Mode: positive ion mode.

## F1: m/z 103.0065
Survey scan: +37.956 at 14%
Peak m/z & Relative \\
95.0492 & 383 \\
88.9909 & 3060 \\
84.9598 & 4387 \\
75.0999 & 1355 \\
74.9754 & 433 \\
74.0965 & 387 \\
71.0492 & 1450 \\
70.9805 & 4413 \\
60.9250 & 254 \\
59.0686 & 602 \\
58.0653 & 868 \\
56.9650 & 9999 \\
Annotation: Probably not a sample metabolite as such: calcium adduct ion, CaC2H7O2+. tR 9.4 min. CE 60.

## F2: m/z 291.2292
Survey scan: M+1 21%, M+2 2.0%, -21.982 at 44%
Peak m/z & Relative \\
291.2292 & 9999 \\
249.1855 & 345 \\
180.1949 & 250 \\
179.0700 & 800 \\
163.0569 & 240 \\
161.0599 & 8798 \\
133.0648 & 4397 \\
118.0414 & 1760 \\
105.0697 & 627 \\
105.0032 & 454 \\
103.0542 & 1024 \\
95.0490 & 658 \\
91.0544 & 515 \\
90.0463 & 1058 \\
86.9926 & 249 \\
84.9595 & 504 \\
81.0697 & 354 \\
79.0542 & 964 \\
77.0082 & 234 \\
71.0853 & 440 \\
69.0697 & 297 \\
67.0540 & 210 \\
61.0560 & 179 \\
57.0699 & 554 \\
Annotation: The ion is C17H32NaO2+. Another ion of the same compound would help confirm this. tR 9.5 min. CE 60.

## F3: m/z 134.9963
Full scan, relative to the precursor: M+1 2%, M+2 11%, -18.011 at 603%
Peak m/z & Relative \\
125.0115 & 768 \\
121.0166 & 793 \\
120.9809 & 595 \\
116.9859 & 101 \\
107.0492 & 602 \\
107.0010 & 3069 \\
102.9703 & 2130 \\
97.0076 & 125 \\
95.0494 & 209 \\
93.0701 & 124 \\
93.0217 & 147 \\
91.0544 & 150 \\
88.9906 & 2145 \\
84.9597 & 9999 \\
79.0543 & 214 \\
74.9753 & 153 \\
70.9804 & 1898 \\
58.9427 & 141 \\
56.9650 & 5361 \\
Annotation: Probably not a sample metabolite as such: calcium adduct ion, CaC2H7O4+. tR 9.5 min. CE 60.

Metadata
Acquired on: Thermo Q Exactive Orbitrap
Run type: standard
Material: cytokinin standard mix
Method: positive mode, data-dependent top5 MS2
Sample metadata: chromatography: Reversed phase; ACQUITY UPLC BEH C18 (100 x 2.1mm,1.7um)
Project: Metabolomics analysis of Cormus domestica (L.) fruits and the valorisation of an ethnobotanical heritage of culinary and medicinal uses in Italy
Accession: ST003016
